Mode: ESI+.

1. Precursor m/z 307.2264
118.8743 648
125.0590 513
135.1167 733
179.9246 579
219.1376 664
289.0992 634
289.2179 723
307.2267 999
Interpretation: C19H31O3+; most likely C19H30O3 as [M+H]+. No structure assigned. Eluted at 1.1 min. CE 30.

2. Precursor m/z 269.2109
69.0698 381 C5H9+
101.0594 363 C5H9O2+
107.0857 314 C8H11+
109.1009 647 C8H13+
115.0758 349 C6H11O2+
121.1011 474 C9H13+
123.1169 781 C9H15+
127.1120 593 C8H15O+
135.1173 338 C10H15+
137.1316 455 C10H17+
155.1066 333 C9H15O2+
183.1381 371 C11H19O2+
251.2013 999
Interpretation: C16H29O3+; most likely C16H28O3 as [M+H]+. No structure assigned. The spectrum may be mixed. Eluted at 1.1 min. CE 30.
Possible structures for C16H28O3 [M+H]+ (probability): NP45, CC1(C)CCCC2(C)C1CCC(C)(O)C2CC(=O)O: 0.08; CC1C(O)CC2(C)CC3(CC12C)OCC(C)(C)CO3: 0.05; CC1(C)CCCC2(C)C1CCC1(OCCO1)C2CO: 0.03; none of these: 0.84

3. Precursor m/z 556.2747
63.9569 81
81.0699 107 C6H9+
141.1386 111
225.1118 999 C12H17O4+
242.9303 86
395.2051 106 C21H31O7+
467.2233 108
Interpretation: C27H42NO11+; most likely C27H38O11 as [M+NH4]+. No structure assigned. Eluted at 1.1 min. CE 30.
Possible structures for C27H38O11 [M+NH4]+ (probability): C=CC(=O)OCC(CC)(COCCC(=O)OCC(CC)(COC(=O)C=C)COC(=O)C=C)COC(=O)C=C: 0.46; C=CC(=O)OCCC(=O)OCC(CC)(COCC(CC)(COC(=O)C=C)COC(=O)C=C)COC(=O)C=C (in silico): 0.04; none of these: 0.50

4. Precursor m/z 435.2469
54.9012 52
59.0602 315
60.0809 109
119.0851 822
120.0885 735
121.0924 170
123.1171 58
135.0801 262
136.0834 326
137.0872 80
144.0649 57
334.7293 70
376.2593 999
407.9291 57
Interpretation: Low-mass fragments fit 144.0649 C6H10NO3+, 135.0801 C9H11O+, 123.1171 C9H15+, 119.0851 C9H11+, 60.0809 C3H10N+, 59.0602 C2H7N2+. No formula scored well. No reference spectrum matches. The spectrum may be mixed. Eluted at 1.1 min. CE 30.

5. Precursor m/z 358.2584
63.9108 89
88.1124 139 C5H14N+
123.1171 275 C9H15+
144.1018 999 C7H14NO2+
181.0591 107
281.3536 103
282.7138 89
358.2620 186 C19H36NO5+ precursor
Interpretation: Best ion formula, uncertain: C19H36NO5+. The spectrum may be mixed. Eluted at 1.1 min. CE 30.

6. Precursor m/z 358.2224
73.9147 152
88.1121 292 C5H14N+
123.1166 167 C9H15+
144.1016 999 C7H14NO2+
198.9066 121
240.9356 135
Interpretation: Best ion formula, uncertain: C18H32NO6+. The spectrum may be mixed. Eluted at 1.1 min. CE 30.

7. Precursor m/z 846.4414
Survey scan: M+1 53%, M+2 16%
119.0853 999 C9H11+
129.0542 40 C6H9O3+
135.0802 276 C9H11O+
147.0652 39
281.1384 89 C15H21O5+
415.2114 163 C24H31O6+
Interpretation: Best ion formula, uncertain: C48H64NO12+. Another ion of the same compound would help confirm this. Eluted at 1.1 min. CE 30.

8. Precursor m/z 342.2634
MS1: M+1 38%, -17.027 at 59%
88.1119 899 C5H14N+
98.9002 430
101.8985 410
137.1331 444 C10H17+
342.2644 999 C19H36NO4+ precursor
Interpretation: Composition C19H36NO4+; not identified further. This scan alone may not settle the call. Eluted at 1.1 min. CE 30.

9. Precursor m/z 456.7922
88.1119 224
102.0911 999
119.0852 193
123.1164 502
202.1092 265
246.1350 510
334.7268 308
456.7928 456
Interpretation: Low-mass fragments fit 123.1164 C9H15+, 119.0852 C9H11+, 102.0911 C5H12NO+, 88.1119 C5H14N+. No formula scored well. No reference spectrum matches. Eluted at 1.1 min. CE 30.

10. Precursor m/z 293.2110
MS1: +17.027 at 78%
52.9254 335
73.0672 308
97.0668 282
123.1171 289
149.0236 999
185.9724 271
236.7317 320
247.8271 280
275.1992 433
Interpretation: Best ion formula, uncertain: C18H29O3+. Much of the strong signal is not assigned to this ion. Eluted at 1.1 min. CE 30.

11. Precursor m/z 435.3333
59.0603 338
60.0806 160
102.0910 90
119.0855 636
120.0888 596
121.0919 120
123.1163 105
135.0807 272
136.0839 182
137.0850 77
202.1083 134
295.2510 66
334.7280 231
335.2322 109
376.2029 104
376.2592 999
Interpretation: Losses from the precursor: C3H9N to 376.2592. Low-mass fragments fit 123.1163 C9H15+, 119.0855 C9H11+, 102.0910 C5H12NO+, 60.0806 C3H10N+, 59.0603 C2H7N2+. Candidate ion formulas, none certain: C24H43N4O3+ 0.09. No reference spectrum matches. The spectrum may be mixed. Eluted at 1.1 min. CE 30.

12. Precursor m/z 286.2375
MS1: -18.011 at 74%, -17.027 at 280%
127.1127 919
137.1323 999 C10H17+
205.1208 693
251.2006 966 C16H27O2+
286.2372 985 C16H32NO3+ precursor
Interpretation: Best ion formula, uncertain: C16H32NO3+. Eluted at 1.1 min. CE 30.

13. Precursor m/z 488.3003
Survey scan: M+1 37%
74.0963 999 C4H12N+
119.0852 58 C9H11+
Interpretation: Best ion formula, uncertain: C28H42NO6+. This scan alone may not settle the call. Eluted at 1.1 min. CE 30.

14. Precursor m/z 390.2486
88.1119 784 C5H14N+
106.9078 321
113.0594 999 C6H9O2+
248.1696 398
Interpretation: Best ion formula, uncertain: C19H36NO7+. This scan alone may not settle the call. The spectrum may be mixed. Eluted at 1.1 min. CE 30.

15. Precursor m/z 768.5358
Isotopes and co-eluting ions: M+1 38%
95.0937 41
102.0910 78 C5H12NO+
166.1588 92 C11H20N+
184.0737 167 C10H8N4+•
184.1694 710 C11H22NO+
302.1961 85
376.2593 65 C21H34N3O3+
385.2691 251 C20H37N2O5+
396.2373 43 C21H34NO6+
437.1922 67
438.1967 49
467.3495 260 C27H43N6O+
668.4526 138 C41H58N5O3+
768.5373 999 C42H70N7O6+ precursor
Interpretation: Tentatively CC(C)(C)C(=O)Nc1cc(NC(=O)C(C)(C)C)cc(NC(=O)C(C)(C)C)c1 (C21H33N3O3, [2M+NH4]+). Another ion of the same compound would help confirm this. Eluted at 1.1 min. CE 30.

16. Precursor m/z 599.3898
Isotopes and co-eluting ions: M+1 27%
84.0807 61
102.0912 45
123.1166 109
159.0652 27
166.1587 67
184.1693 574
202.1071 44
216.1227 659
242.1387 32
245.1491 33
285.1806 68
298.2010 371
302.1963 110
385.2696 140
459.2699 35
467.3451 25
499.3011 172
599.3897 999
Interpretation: Candidate ion formulas, none certain: C31H55N2O9+ 0.76. If C31H55N2O9+: peaks explained: 499.3011 C25H43N2O8+, 459.2699 C22H39N2O8+, 385.2696 C20H37N2O5+, 302.1963 C15H28NO5+, 298.2010 C16H28NO4+, 285.1806 C14H25N2O4+, 245.1491 C11H21N2O4+, 242.1387 C12H20NO4+, 216.1227 C10H18NO4+, 202.1071 C9H16NO4+, 184.1693 C11H22NO+, 166.1587 C11H20N+, 159.0652 C7H11O4+, 123.1166 C9H15+, 102.0912 C5H12NO+, 84.0807 C5H10N+. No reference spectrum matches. Eluted at 1.1 min. CE 30.

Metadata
Sample origin: Caenorhabditis elegans
Mass spectrometer: Thermo Orbitrap ID-X Tribrid
Genotype: osm-8(dr170) mutant
Medium: NGM plates with OP50, 51 mM NaCl
Method: positive mode lipidomics, C18
Material: whole worms (day 1 adults)
Time: day 1 adult
Sample metadata: sample source: C.Elegans tissue
Project: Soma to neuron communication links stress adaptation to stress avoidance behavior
